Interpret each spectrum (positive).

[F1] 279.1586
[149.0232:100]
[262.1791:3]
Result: Likely formula C16H22O4 ([M+H]+, ion C16H23O4+). Retention 6.7 min.
Fragment ions: 149.0232 = C8H5O3+
Structure candidates for C16H22O4 [M+H]+, most likely first: 26% Dibutyl phthalate, CCCCOC(=O)c1ccccc1C(=O)OCCCC; 5% Diisobutyl phthalate, CC(C)COC(=O)c1ccccc1C(=O)OCC(C)C; 4% Octyl hydrogen phthalate, CCCCCCCCOC(=O)c1ccccc1C(=O)O; 65% not listed

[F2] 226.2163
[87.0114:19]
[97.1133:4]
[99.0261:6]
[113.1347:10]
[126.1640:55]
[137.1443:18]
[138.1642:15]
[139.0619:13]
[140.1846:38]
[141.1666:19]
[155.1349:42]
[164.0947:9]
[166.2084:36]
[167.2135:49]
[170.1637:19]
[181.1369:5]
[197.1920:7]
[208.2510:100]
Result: Tentative composition C14H28NO+. This scan alone may not settle the call. Much of the strong signal is not assigned to this ion. Retention 6.6 min.

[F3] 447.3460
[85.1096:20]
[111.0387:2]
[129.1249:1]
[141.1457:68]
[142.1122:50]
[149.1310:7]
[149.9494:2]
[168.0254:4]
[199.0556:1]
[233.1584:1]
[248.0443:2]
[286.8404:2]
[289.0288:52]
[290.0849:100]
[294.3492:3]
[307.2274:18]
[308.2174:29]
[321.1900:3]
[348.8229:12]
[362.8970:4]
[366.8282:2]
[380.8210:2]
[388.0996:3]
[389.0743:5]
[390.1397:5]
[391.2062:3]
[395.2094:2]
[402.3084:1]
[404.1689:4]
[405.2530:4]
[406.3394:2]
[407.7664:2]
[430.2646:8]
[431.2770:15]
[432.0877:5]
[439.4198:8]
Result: Tentative composition C28H47O4+. Much of the strong signal is not assigned to this ion. Retention 6.8 min.

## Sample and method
Instrument: LTQ Velos ETD
Study design: Plasma lipidomics (LC-MS/MS) of people in a rare undiagnosed disease network, their relatives and a reference population without known metabolic disease. The design supports comparing patient and family samples against reference individuals, with blanks and NIST plasma QCs monitoring data quality.
Run details: run type: blank; method: LC-MS/MS lipidomics positive mode
Title: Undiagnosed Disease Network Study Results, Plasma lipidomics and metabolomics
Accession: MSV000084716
